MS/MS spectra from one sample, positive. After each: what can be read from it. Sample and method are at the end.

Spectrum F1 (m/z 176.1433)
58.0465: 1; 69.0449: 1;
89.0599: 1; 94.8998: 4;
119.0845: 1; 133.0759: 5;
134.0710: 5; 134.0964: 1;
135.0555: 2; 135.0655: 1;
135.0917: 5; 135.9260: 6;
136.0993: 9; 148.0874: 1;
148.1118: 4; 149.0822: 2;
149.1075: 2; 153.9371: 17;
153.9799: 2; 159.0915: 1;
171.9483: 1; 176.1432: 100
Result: Best ion formula, uncertain: C12H18N+. This scan alone may not settle the call. RT = 11.8 min

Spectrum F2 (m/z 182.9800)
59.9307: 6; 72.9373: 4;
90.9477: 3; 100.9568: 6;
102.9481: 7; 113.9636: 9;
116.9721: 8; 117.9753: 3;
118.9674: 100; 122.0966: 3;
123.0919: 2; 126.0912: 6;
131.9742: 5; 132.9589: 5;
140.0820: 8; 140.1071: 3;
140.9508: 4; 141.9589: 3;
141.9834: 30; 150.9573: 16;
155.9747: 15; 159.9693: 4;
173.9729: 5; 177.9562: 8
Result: Likely inorganic or metal-containing ion. (p = 0.80). RT = 11.8 min

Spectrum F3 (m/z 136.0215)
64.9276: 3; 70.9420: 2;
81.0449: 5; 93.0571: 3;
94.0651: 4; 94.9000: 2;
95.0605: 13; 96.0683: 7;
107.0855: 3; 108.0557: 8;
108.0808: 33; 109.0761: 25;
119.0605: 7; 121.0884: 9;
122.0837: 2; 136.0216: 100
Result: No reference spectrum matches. No confident formula. RT = 11.8 min

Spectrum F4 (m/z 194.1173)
58.0656: 20 = C3H8N+; 93.0699: 2;
107.0491: 4 = C7H7O+; 107.0855: 2;
135.0440: 69 = C8H7O2+; 135.0915: 2;
135.1166: 4 = C10H15+; 136.0475: 3;
136.0867: 1; 148.9777: 2;
152.1178: 2; 152.1433: 3;
194.1173: 100 = precursor
Result: [M]+ of C11H16NO2; a weak lead is (4-carboxyphenyl)methyl-trimethylazanium, C[N+](C)(C)Cc1ccc(C(=O)O)cc1 or something close to it. (p = 0.52). RT = 11.8 min.
Possible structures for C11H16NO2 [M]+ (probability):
- (4-carboxyphenyl)methyl-trimethylazanium, C[N+](C)(C)Cc1ccc(C(=O)O)cc1: 0.34
- (3-carboxyphenyl)methyl-trimethylazanium, C[N+](C)(C)Cc1cccc(C(=O)O)c1: 0.06
- something else: 0.60

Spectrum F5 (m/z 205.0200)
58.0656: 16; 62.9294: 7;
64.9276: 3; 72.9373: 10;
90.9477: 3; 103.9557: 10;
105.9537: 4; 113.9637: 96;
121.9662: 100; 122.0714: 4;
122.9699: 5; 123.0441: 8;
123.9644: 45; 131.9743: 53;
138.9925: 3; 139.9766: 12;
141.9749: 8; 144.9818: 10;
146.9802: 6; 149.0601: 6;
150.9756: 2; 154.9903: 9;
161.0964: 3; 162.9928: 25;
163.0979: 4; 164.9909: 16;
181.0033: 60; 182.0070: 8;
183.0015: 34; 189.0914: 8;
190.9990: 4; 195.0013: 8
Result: Likely inorganic or metal-containing ion. This scan alone may not settle the call. (p = 0.78). RT = 11.8 min

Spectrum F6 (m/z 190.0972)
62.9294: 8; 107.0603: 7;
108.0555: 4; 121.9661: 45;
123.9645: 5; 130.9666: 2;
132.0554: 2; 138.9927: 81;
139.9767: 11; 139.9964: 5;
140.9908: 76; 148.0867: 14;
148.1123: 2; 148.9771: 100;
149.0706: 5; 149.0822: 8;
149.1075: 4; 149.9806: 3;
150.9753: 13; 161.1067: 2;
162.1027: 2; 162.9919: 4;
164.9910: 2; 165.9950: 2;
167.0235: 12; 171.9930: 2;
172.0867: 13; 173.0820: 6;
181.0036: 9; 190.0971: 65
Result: Best ion formula, uncertain: C10H12N3O+. This scan alone may not settle the call. RT = 11.8 min

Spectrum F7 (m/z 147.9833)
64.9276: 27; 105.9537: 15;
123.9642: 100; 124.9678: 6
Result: Likely inorganic or metal-containing ion. (p = 0.80). RT = 11.8 min

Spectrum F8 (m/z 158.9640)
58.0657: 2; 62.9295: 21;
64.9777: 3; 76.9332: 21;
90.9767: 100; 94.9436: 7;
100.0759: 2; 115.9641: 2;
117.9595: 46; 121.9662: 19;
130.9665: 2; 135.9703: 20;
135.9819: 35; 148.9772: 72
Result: Likely inorganic or metal-containing ion. (p = 0.80). RT = 11.8 min

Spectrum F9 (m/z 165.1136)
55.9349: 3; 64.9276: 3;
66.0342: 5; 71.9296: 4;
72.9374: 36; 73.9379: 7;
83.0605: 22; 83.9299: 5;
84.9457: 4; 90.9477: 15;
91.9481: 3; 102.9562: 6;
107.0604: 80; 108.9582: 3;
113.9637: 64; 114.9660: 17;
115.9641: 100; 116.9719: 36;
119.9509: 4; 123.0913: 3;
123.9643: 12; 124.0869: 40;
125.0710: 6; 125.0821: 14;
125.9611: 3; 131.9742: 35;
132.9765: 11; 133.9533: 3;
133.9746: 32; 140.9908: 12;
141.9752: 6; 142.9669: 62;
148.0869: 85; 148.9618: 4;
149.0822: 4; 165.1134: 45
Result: Best ion formula, uncertain: C8H13N4+. Much of the strong signal is not assigned to this ion. RT = 11.8 min

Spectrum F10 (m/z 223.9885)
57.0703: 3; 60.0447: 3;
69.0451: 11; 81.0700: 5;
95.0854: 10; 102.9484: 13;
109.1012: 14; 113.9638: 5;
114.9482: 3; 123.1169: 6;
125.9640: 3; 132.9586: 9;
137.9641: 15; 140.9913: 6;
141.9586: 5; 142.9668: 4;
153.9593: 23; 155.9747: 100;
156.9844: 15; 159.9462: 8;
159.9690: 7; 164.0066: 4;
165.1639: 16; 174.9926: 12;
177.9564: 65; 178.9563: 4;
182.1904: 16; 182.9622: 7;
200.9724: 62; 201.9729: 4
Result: Likely inorganic or metal-containing ion. (p = 0.80). RT = 11.8 min

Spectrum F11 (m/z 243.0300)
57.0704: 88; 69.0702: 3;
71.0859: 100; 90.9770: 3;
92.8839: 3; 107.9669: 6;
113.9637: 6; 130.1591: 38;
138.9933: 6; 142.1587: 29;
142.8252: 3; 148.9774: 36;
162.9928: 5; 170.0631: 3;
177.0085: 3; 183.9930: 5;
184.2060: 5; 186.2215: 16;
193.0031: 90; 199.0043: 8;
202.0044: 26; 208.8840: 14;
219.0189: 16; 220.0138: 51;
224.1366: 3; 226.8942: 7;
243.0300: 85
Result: Likely iron adduct ion: FeC7H13N3O3+. This scan alone may not settle the call. (p = 0.77). RT = 11.8 min

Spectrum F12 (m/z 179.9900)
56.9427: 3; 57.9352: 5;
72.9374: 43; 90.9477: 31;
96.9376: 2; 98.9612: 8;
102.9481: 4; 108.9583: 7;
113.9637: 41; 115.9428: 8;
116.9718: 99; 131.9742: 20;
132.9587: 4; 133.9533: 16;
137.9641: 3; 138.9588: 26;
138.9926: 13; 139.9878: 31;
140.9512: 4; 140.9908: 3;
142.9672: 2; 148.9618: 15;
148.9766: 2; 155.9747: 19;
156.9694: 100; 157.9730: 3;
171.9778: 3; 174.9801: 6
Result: Likely inorganic or metal-containing ion. (p = 0.80). RT = 11.8 min

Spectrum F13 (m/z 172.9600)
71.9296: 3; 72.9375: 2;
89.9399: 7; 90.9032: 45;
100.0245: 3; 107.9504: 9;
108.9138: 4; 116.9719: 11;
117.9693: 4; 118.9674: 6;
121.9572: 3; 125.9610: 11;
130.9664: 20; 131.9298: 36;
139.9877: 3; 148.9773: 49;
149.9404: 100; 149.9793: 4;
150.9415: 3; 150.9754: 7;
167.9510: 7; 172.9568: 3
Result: Likely inorganic or metal-containing ion. (p = 0.80). RT = 11.8 min

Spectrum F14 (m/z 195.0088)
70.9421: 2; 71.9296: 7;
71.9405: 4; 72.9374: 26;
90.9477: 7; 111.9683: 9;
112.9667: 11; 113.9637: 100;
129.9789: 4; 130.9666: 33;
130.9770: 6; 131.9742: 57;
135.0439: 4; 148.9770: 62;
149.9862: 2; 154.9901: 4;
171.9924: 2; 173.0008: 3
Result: Likely inorganic or metal-containing ion. (p = 0.80). RT = 11.8 min

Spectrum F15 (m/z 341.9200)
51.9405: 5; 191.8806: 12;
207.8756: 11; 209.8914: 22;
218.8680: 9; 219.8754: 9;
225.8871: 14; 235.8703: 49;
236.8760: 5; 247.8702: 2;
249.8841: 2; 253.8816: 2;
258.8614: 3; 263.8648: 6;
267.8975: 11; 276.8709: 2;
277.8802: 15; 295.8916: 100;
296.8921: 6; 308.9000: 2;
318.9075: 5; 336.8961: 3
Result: Likely inorganic or metal-containing ion. (p = 0.80). RT = 11.8 min

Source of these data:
Instrument: Q Exactive
Run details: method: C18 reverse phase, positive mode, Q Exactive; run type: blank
Study: ONR Primary - Rat - plasma
